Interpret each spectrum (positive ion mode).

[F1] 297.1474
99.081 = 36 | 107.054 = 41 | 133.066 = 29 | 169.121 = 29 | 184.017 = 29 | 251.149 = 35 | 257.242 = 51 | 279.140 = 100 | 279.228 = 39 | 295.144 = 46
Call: Tentative composition C19H21O3+. Much of the strong signal is not assigned to this ion. Elutes at 3.2 min.

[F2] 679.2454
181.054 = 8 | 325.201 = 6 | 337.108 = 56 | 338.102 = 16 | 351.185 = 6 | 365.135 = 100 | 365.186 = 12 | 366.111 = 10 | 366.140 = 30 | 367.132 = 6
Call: Unknown. Elutes at 3.3 min.

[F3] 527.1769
181.050 = 100 [C9H9O4+] | 182.052 = 10 | 185.082 = 24 [C9H13O4+] | 186.089 = 5 | 199.062 = 11 [C9H11O5+] | 233.079 = 8 [C13H13O4+] | 275.090 = 5 [C15H15O5+] | 319.153 = 6 [C18H23O5+] | 325.094 = 11 [C15H17O8+] | 343.098 = 24
Call: Tentatively COc1cc(C(=O)OCC2OC(Oc3cc(OC)c(OC)c(OC)c3)C(O)C(O)C2O)cc(OC)c1O or a related isomer (C24H30O13, [M+H]+). Estimated probability 0.52. Elutes at 3.3 min.
Ranked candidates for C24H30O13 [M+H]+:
- 0.12 COc1cc(C(=O)OCC2OC(Oc3cc(OC)c(OC)c(OC)c3)C(O)C(O)C2O)cc(OC)c1O
- 0.04 COc1cc(OC)c(OC2OC(COC(=O)c3cc(OC)c(O)c(OC)c3)C(O)C(O)C2O)c(OC)c1 (in silico)
- 0.84 other

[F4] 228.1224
105.034 = 35 [C7H5O+ benzoyl] | 125.095 = 2 | 149.061 = 100 [C9H9O2+ (C2H9NO2 lost)] | 150.035 = 4 | 150.060 = 12 | 179.001 = 6 | 197.010 = 8 | 207.033 = 4 | 211.096 = 71 [C11H15O4+ (NH3 lost)] | 215.020 = 11
Call: Likely 2-(2-Hydroxyethoxy)ethyl benzoate, O=C(OCCOCCO)c1ccccc1 (C11H14O4, [M+NH4]+). Estimated probability 0.74. Elutes at 3.3 min.
Ranked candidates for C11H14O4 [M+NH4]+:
- 0.74 2-(2-Hydroxyethoxy)ethyl benzoate, O=C(OCCOCCO)c1ccccc1
- 0.26 other

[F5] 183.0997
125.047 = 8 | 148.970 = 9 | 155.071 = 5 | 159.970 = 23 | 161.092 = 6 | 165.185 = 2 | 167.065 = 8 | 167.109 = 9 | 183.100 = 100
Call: Tentative composition C10H15O3+. This scan alone may not settle the call. Elutes at 3.4 min.

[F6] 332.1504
149.032 = 10 | 149.060 = 100 [C9H9O2+] | 150.059 = 11 | 174.027 = 5 | 209.156 = 6 | 217.106 = 6 [C10H17O5+] | 286.103 = 6 | 295.137 = 6 | 313.136 = 11 | 315.117 = 6
Call: Tentative composition C18H22NO5+. This scan alone may not settle the call. Estimated probability 0.87. Elutes at 3.4 min.

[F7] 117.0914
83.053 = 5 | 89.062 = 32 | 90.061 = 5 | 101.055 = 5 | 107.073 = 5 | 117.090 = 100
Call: Ion formula C6H13O2+; adduct and structure open. This scan alone may not settle the call. Elutes at 3.4 min.

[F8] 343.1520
105.030 = 17 | 163.077 = 100 [C10H11O2+] | 164.084 = 14 | 165.090 = 5 | 175.063 = 4 | 230.064 = 5 | 247.083 = 5 | 291.083 = 5 | 308.154 = 4 | 341.207 = 5
Call: Tentatively Di(propylene glycol) dibenzoate, CC(COCC(C)OC(=O)c1ccccc1)OC(=O)c1ccccc1 (C20H22O5, [M+H]+). Estimated probability 0.53. Elutes at 3.4 min.
Ranked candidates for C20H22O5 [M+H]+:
- 0.53 Di(propylene glycol) dibenzoate, CC(COCC(C)OC(=O)c1ccccc1)OC(=O)c1ccccc1
- 0.06 2-(2-benzoyloxypropoxy)propyl benzoate, CC(COC(=O)c1ccccc1)OCC(C)OC(=O)c1ccccc1
- 0.41 other

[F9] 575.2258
233.079 = 11 | 261.114 = 6 [C15H17O4+] | 289.075 = 4 | 337.103 = 25 [C18H18NaO5+] | 338.109 = 8 | 364.192 = 6 | 365.137 = 100 | 366.081 = 4 | 366.139 = 24 | 367.130 = 9 [C23H20NaO3+]
Call: Ion C31H36NaO9+, likely [M+Na]+ of C31H36O9; structure open. This scan alone may not settle the call. Estimated probability 0.74. Elutes at 3.4 min.

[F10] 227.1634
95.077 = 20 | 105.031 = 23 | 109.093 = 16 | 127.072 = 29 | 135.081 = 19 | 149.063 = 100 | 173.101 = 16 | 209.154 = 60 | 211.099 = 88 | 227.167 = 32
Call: Tentative composition C13H23O3+. This scan alone may not settle the call. Much of the strong signal is not assigned to this ion. Elutes at 3.4 min.

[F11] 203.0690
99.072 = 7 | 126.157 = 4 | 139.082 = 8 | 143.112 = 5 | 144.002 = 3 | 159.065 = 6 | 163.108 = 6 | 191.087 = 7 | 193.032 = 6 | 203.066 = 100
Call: Tentative composition C10H12NaO3+. This ion alone may not settle the call. Elutes at 3.4 min.

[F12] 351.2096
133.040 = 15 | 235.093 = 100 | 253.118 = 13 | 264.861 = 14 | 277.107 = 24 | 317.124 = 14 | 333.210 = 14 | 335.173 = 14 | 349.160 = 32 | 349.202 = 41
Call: Tentative composition C18H32NaO5+. This ion alone may not settle the call. Elutes at 3.4 min.

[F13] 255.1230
105.032 = 14 | 119.086 = 8 [C9H11+] | 129.093 = 8 [C7H13O2+] | 143.113 = 8 | 149.060 = 100 [C9H9O2+] | 150.066 = 11 | 171.141 = 8 | 179.068 = 17 | 237.223 = 11 | 238.223 = 11
Call: Tentative composition C13H19O5+. This scan alone may not settle the call. Estimated probability 0.79. Elutes at 3.5 min.

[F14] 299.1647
107.050 = 100 [C7H7O+] | 108.050 = 7 | 153.092 = 6 [C9H13O2+] | 187.116 = 13 | 205.122 = 6 [C13H17O2+ (C6H6O lost)] | 215.014 = 7 | 227.125 = 7 | 257.251 = 8 | 281.159 = 12 | 283.158 = 10
Call: Ion C19H23O3+, likely [M+H]+ of C19H22O3; structure open. Estimated probability 0.81. Elutes at 3.5 min.

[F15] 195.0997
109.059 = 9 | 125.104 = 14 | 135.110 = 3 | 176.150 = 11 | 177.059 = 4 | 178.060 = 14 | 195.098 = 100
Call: Tentative composition C9H16NaO3+. This ion alone may not settle the call. Elutes at 3.5 min.

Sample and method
Source: Homo sapiens
Instrument: maXis
Study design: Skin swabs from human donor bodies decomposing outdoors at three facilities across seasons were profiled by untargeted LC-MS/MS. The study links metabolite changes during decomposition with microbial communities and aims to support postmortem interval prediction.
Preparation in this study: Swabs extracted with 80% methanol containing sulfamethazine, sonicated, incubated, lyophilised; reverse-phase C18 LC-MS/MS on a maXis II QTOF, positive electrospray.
Clinical group: deceased
Extract: 80% methanol
Material: skin swab
Treatment: decomposition of donor body outdoors
Method: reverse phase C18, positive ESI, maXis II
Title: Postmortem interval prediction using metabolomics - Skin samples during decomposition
